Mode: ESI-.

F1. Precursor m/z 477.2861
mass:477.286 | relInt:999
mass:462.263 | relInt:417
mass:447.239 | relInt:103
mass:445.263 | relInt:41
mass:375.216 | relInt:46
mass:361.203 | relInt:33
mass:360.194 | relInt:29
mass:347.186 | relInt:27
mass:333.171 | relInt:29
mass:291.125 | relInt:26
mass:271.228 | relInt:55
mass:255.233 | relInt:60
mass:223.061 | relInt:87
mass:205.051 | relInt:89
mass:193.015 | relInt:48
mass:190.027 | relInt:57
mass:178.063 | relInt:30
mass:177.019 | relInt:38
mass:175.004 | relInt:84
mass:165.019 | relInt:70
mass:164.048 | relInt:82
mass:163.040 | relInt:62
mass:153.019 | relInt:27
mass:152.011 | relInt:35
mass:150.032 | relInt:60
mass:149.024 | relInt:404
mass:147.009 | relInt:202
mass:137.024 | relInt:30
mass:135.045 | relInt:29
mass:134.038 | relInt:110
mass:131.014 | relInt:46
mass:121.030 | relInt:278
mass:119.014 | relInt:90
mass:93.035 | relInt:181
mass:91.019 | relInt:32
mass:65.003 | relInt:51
Tentatively 16-sinapoyloxypalmitic acid, COc1cc(C=CC(=O)OCCCCCCCCCCCCCCCC(=O)O)cc(OC)c1O or a related isomer (C27H42O7, [M-H]-). Likely class: Cinnamic acids and derivatives. (p = 0.52). CE 27.5.
Peak assignments: 65.003 = C4HO-; 93.035 = C6H5O-; 121.030 = C7H5O2-; 134.038 = C8H6O2-•; 135.045 = C8H7O2-; 137.024 = C7H5O3-; 149.024 = C8H5O3-; 150.032 = C8H6O3-•; 153.019 = C7H5O4-; 163.040 = C9H7O3-; 164.048 = C9H8O3-•; 165.019 = C8H5O4-; 177.019 = C9H5O4-; 190.027 = C10H6O4-•; 193.015 = C9H5O5-; 205.051 = C11H9O4-; 223.061 = C11H11O5-; 255.233 = C16H31O2-; 271.228 = C16H31O3-; 291.125 = C16H19O5-; 333.171 = C19H25O5-; 347.186 = C20H27O5-; 361.203 = C21H29O5-; 447.239 = C25H35O7- (C2H6 lost); 462.263 = C26H38O7-•; 477.286 = C27H41O7- (precursor)
Structure candidates for C27H42O7 [M-H]-, most likely first: 16-sinapoyloxypalmitic acid, COc1cc(C=CC(=O)OCCCCCCCCCCCCCCCC(=O)O)cc(OC)c1O (0.42); other (0.58)

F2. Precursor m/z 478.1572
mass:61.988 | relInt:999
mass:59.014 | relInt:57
Low-mass fragments fit 59.014 C2H3O2-. CE 27.5.

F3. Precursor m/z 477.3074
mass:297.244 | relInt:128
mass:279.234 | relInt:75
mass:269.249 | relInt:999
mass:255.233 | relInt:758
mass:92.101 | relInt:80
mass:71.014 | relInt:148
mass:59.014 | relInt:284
Tentative composition C24H45O9-. (p = 0.82). CE 27.5.
Peak assignments: 59.014 = C2H3O2-; 71.014 = C3H3O2-; 255.233 = C16H31O2-; 269.249 = C17H33O2-; 279.234 = C18H31O2-; 297.244 = C18H33O3-

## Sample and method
Study organism: Cycas revoluta
Instrument: Q Exactive
Dataset: Reference metabolome of Cycas revoluta, several tissues, redundant spectra removed
